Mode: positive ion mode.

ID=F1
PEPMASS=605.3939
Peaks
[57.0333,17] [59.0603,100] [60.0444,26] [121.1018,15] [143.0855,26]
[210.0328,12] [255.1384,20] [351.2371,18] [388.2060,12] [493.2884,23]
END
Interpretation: Fragments with one fitting formula: 143.0855 C11H11+, 121.1018 C9H13+, 60.0444 C2H6NO+, 59.0603 C2H7N2+, 57.0333 C3H5O+.
